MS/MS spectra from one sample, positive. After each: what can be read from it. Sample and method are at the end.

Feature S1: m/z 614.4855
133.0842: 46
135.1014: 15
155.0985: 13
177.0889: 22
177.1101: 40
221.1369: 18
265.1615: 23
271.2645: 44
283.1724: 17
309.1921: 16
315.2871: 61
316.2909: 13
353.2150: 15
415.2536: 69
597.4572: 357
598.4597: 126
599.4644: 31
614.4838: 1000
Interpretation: C31H68NO10+; most likely C31H64O10 as [M+NH4]+. No structure assigned. Likely class: Organooxygen compounds. This scan alone may not settle the call. (p = 0.90). Retention time: 6.6 min.
Possible structures for C31H64O10 [M+NH4]+ (probability): CCCCCCCCCCCCCOCCOCCOCCOCCOCCOCCOCCOCCOCCO (0.29); CC(C)CCCCCCCCCCOCCOCCOCCOCCOCCOCCOCCOCCOCCO (0.06); CCCCCCCCCCC(C)COCCOCCOCCOCCOCCOCCOCCOCCOCCO (0.05); other (0.60)

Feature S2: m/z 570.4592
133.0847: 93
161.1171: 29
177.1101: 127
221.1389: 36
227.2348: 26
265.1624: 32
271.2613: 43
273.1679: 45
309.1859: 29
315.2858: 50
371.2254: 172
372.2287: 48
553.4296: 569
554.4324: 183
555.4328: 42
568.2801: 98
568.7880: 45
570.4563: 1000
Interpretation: Fragments: 553.4296 C29H61O9+, 371.2254 C16H35O9+. C29H64NO9+; most likely C29H60O9 as [M+NH4]+. No structure assigned. Likely class: Organooxygen compounds. (p = 0.78). Retention time: 6.6 min.
Possible structures for C29H60O9 [M+NH4]+ (probability): CCCCCCCCCCCCCOCCOCCOCCOCCOCCOCCOCCOCCO (0.24); other (0.76)

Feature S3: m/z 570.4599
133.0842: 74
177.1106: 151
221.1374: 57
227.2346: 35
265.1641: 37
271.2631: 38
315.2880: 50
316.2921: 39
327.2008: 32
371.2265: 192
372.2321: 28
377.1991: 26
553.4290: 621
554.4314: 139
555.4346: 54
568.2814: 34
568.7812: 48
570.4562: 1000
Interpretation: Assigned ions: 553.4290 C29H61O9+, 371.2265 C16H35O9+, 271.2631 C17H35O2+, 221.1374 C10H21O5+, 177.1106 C8H17O4+, 133.0842 C6H13O3+. C29H64NO9+; most likely C29H60O9 as [M+NH4]+. No structure assigned. Likely class: Organooxygen compounds. (p = 0.78). Retention time: 6.6 min.
Possible structures for C29H60O9 [M+NH4]+ (probability): CCCCCCCCCCCCCOCCOCCOCCOCCOCCOCCOCCOCCO (0.24); other (0.76)

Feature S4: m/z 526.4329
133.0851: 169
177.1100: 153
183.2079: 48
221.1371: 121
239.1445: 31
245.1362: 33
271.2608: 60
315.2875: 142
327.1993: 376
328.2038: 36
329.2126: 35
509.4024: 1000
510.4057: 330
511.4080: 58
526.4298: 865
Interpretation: Assigned ions: 509.4024 C27H57O8+, 327.1993 C14H31O8+. C27H60NO8+; most likely C27H56O8 as [M+NH4]+. No structure assigned. Likely class: Organooxygen compounds. (p = 0.89). Retention time: 6.6 min.
Possible structures for C27H56O8 [M+NH4]+ (probability): CCCCCCCCCCCCCOCCOCCOCCOCCOCCOCCOCCO (0.23); CC(C)CCCCCCCCCCOCCOCCOCCOCCOCCOCCOCCO (0.16); other (0.61)

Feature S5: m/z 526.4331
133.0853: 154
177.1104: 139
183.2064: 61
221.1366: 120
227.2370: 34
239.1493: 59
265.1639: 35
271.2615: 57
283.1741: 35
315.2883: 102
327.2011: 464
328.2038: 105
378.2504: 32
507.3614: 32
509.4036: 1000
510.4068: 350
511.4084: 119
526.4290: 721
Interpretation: Fragments: 509.4036 C27H57O8+, 327.2011 C14H31O8+, 271.2615 C17H35O2+, 239.1493 C10H23O6+. C27H60NO8+; most likely C27H56O8 as [M+NH4]+. No structure assigned. (p = 0.88). Retention time: 6.7 min.
Possible structures for C27H56O8 [M+NH4]+ (probability): CCCCCCCCCCCCCOCCOCCOCCOCCOCCOCCOCCO (0.22); CC(C)CCCCCCCCCCOCCOCCOCCOCCOCCOCCOCCO (0.16); other (0.62)

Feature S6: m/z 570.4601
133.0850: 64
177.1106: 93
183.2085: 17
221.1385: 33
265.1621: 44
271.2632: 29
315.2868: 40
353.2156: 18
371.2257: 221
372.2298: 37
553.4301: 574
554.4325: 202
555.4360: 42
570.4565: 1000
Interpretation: Main product ions: 553.4301 C29H61O9+, 371.2257 C16H35O9+, 177.1106 C8H17O4+. C29H64NO9+; most likely C29H60O9 as [M+NH4]+. No structure assigned. (p = 0.81). Retention time: 6.7 min.
Possible structures for C29H60O9 [M+NH4]+ (probability): CCCCCCCCCCCCCOCCOCCOCCOCCOCCOCCOCCOCCO (0.24); other (0.76)

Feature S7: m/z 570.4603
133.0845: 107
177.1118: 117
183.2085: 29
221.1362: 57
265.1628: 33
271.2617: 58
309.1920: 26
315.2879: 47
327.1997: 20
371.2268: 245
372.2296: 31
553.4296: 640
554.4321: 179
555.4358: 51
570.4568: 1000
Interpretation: C29H64NO9+; most likely C29H60O9 as [M+NH4]+. No structure assigned. (p = 0.80). Retention time: 6.7 min.
Possible structures for C29H60O9 [M+NH4]+ (probability): CCCCCCCCCCCCCOCCOCCOCCOCCOCCOCCOCCOCCO (0.24); other (0.76)

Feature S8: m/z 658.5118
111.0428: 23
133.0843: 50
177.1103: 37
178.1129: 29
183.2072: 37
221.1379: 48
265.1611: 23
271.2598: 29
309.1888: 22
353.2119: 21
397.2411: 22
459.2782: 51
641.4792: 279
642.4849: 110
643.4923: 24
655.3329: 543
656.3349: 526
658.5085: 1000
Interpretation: The ion is C33H72NO11+. This scan alone may not settle the call. Retention time: 6.8 min.

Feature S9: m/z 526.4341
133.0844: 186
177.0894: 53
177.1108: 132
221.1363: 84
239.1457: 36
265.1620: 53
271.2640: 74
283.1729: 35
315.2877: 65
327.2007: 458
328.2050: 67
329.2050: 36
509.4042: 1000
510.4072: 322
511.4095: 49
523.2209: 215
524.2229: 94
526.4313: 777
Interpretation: Fragment formulas: 509.4042 C27H57O8+, 327.2007 C14H31O8+, 271.2640 C17H35O2+. C27H60NO8+; most likely C27H56O8 as [M+NH4]+. No structure assigned. Likely class: Organooxygen compounds. (p = 0.88). Retention time: 6.8 min.
Possible structures for C27H56O8 [M+NH4]+ (probability): CCCCCCCCCCCCCOCCOCCOCCOCCOCCOCCOCCO (0.23); CC(C)CCCCCCCCCCOCCOCCOCCOCCOCCOCCOCCO (0.16); other (0.61)

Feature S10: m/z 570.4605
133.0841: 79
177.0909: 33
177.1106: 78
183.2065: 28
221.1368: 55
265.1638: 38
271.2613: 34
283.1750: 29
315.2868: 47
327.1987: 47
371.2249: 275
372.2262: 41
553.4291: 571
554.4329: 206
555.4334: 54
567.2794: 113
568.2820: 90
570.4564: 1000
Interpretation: Assigned ions: 553.4291 C29H61O9+, 371.2249 C16H35O9+. C29H64NO9+; most likely C29H60O9 as [M+NH4]+. No structure assigned. Likely class: Organooxygen compounds. (p = 0.79). Retention time: 6.8 min.
Possible structures for C29H60O9 [M+NH4]+ (probability): CCCCCCCCCCCCCOCCOCCOCCOCCOCCOCCOCCOCCO (0.24); other (0.76)

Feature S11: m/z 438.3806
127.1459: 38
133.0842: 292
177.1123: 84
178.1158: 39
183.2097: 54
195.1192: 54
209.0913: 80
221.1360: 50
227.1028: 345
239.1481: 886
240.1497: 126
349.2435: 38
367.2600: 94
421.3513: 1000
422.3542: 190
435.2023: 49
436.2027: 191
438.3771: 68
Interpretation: C23H52NO6+; most likely C23H48O6 as [M+NH4]+. No structure assigned. Likely class: Organooxygen compounds. (p = 0.75). Retention time: 6.8 min.
Possible structures for C23H48O6 [M+NH4]+ (probability): 2-[2-[2-[2-(2-tridecoxyethoxy)ethoxy]ethoxy]ethoxy]ethanol, CCCCCCCCCCCCCOCCOCCOCCOCCOCCO (0.14); CC(C)CCCCCCCCCCOCCOCCOCCOCCOCCO (0.04); other (0.82)

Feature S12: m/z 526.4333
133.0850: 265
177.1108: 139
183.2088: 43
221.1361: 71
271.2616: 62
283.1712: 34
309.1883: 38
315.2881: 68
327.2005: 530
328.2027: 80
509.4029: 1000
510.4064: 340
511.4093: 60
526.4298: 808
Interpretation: Assigned ions: 509.4029 C27H57O8+, 327.2005 C14H31O8+, 271.2616 C17H35O2+, 183.2088 C13H27+. C27H60NO8+; most likely C27H56O8 as [M+NH4]+. No structure assigned. Likely class: Organooxygen compounds. (p = 0.90). Retention time: 6.9 min.
Possible structures for C27H56O8 [M+NH4]+ (probability): CCCCCCCCCCCCCOCCOCCOCCOCCOCCOCCOCCO (0.23); CC(C)CCCCCCCCCCOCCOCCOCCOCCOCCOCCOCCO (0.16); other (0.61)

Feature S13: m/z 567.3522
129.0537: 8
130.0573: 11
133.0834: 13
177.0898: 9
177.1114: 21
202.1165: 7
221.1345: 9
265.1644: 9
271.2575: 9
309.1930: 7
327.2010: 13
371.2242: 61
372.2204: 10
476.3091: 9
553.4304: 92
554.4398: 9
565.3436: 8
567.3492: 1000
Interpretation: Tentative composition C29H52NaO9+. This ion alone may not settle the call. Retention time: 6.9 min.

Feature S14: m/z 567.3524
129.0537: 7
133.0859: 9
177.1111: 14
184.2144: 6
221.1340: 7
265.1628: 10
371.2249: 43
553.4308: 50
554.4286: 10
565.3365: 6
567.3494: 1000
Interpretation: C29H52NaO9+; most likely C29H52O9 as [M+Na]+. No structure assigned. This ion alone may not settle the call. (p = 0.72). Retention time: 7.0 min.

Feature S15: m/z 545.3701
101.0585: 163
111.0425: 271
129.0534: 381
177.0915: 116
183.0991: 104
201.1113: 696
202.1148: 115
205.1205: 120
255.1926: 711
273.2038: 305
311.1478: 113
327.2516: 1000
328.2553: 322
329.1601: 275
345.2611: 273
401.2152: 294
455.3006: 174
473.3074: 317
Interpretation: Fragment formulas: 327.2516 C19H35O4+, 255.1926 C15H27O3+, 201.1113 C10H17O4+, 129.0534 C6H9O3+. Tentative composition C29H53O9+. (p = 0.51). Retention time: 7.0 min.

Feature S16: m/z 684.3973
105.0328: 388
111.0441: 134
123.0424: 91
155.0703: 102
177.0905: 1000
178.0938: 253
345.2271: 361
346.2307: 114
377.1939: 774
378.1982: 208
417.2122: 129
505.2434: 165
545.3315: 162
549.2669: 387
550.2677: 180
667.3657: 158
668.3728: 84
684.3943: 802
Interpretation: Assigned ions: 667.3657 C35H55O12+, 545.3315 C28H49O10+, 377.1939 C21H29O6+, 345.2271 C18H33O6+, 177.0905 C11H13O2+, 105.0328 C7H5O+. C35H58NO12+; most likely C35H54O12 as [M+NH4]+. No structure assigned. (p = 0.82). Retention time: 7.1 min.

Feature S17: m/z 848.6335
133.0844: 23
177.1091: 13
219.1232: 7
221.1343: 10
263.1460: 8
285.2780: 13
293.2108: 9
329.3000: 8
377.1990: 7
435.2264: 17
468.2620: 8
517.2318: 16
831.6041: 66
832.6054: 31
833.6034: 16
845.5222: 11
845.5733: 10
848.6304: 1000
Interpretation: Fragment formulas: 831.6041 C42H87O15+, 285.2780 C18H37O2+, 133.0844 C6H13O3+. Tentatively CCCCCCCCCCCCCCOCCOCCOCCOCCOCCOCCOCCOCCOCCOCCOCCOCCOCCOCCO or a related isomer (C42H86O15, [M+NH4]+). Likely class: Organooxygen compounds. (p = 0.51). Retention time: 7.2 min.
Possible structures for C42H86O15 [M+NH4]+ (probability): CCCCCCCCCCCCCCOCCOCCOCCOCCOCCOCCOCCOCCOCCOCCOCCOCCOCCOCCO (0.45); other (0.55)

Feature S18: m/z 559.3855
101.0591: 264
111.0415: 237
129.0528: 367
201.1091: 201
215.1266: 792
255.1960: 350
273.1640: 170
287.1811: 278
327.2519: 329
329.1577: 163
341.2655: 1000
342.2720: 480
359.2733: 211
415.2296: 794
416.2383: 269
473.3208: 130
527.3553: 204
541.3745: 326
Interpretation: Fragments: 415.2296 C21H35O8+, 341.2655 C20H37O4+, 215.1266 C11H19O4+. C30H55O9+; most likely C30H54O9 as [M+H]+. No structure assigned. (p = 0.77). Retention time: 7.2 min.

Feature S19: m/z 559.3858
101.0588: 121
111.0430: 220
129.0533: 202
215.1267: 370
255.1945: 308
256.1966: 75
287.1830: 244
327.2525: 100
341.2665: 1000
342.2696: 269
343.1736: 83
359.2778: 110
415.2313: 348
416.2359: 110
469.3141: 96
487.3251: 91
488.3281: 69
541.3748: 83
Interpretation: Main product ions: 415.2313 C21H35O8+, 341.2665 C20H37O4+, 255.1945 C15H27O3+, 215.1267 C11H19O4+. C30H55O9+; most likely C30H54O9 as [M+H]+. No structure assigned. (p = 0.78). Retention time: 7.2 min.

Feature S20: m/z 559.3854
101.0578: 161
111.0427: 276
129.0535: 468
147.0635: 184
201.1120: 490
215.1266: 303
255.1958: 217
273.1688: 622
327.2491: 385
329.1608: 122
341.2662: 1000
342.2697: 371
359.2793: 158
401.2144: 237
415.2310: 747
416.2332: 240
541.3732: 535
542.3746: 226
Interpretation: Peaks explained: 415.2310 C21H35O8+, 341.2662 C20H37O4+, 273.1688 C14H25O5+. C30H55O9+; most likely C30H54O9 as [M+H]+. No structure assigned. (p = 0.78). Retention time: 7.2 min.

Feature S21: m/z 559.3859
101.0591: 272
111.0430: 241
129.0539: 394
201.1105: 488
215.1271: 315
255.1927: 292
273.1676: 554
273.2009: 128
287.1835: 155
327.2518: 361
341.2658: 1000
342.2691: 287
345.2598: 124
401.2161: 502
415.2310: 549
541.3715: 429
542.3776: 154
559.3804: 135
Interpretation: Fragment formulas: 415.2310 C21H35O8+, 401.2161 C20H33O8+, 341.2658 C20H37O4+, 273.1676 C14H25O5+. C30H55O9+; most likely C30H54O9 as [M+H]+. No structure assigned. (p = 0.77). Retention time: 7.3 min.

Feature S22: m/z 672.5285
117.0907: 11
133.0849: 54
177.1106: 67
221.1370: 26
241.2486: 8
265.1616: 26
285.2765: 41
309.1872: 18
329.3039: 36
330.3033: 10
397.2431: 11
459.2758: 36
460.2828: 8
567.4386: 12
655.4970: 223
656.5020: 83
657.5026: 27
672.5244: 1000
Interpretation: Fragment formulas: 655.4970 C34H71O11+, 177.1106 C8H17O4+, 133.0849 C6H13O3+. Tentatively CCCCCCCCCCCCCCOCCOCCOCCOCCOCCOCCOCCOCCOCCOCCO or a related isomer (C34H70O11, [M+NH4]+). Likely class: Organooxygen compounds. (p = 0.53). Retention time: 7.3 min.
Possible structures for C34H70O11 [M+NH4]+ (probability): CCCCCCCCCCCCCCOCCOCCOCCOCCOCCOCCOCCOCCOCCOCCO (0.53); other (0.47)

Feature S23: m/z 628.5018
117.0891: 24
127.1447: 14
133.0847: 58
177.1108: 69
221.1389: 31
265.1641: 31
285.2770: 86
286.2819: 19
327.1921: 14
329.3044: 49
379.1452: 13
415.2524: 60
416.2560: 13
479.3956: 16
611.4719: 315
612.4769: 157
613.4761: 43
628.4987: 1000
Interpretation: Assigned ions: 611.4719 C32H67O10+, 285.2770 C18H37O2+. Tentatively CCCCCCCCCCCCCCOCCOCCOCCOCCOCCOCCOCCOCCOCCO or a related isomer (C32H66O10, [M+NH4]+). Likely class: Organooxygen compounds. (p = 0.51). Retention time: 7.3 min.
Possible structures for C32H66O10 [M+NH4]+ (probability): CCCCCCCCCCCCCCOCCOCCOCCOCCOCCOCCOCCOCCOCCO (0.51); other (0.49)

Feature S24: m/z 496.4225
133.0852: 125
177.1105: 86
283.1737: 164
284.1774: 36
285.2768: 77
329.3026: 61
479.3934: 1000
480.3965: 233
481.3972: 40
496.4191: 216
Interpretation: Main product ions: 479.3934 C26H55O7+, 283.1737 C12H27O7+. Tentatively 3,6,9,12,15,18-Hexaoxadotriacontan-1-ol, CCCCCCCCCCCCCCOCCOCCOCCOCCOCCOCCO or a related isomer (C26H54O7, [M+NH4]+). Likely class: Organooxygen compounds. (p = 0.66). Retention time: 7.3 min.
Possible structures for C26H54O7 [M+NH4]+ (probability): 3,6,9,12,15,18-Hexaoxadotriacontan-1-ol, CCCCCCCCCCCCCCOCCOCCOCCOCCOCCOCCO (0.66); other (0.34)

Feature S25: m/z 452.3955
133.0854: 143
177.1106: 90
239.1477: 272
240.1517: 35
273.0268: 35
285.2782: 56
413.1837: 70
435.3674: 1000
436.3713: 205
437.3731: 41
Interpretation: Tentatively CCCCCCCCCCCCCCOCCOCCOCCOCCOCCO or a related isomer (C24H50O6, [M+NH4]+). Likely class: Organooxygen compounds. (p = 0.64). Retention time: 7.4 min.
Possible structures for C24H50O6 [M+NH4]+ (probability): CCCCCCCCCCCCCCOCCOCCOCCOCCOCCO (0.64); other (0.36)

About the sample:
Source: Homo sapiens
Acquired on: maXis
Material: skin swab
Title: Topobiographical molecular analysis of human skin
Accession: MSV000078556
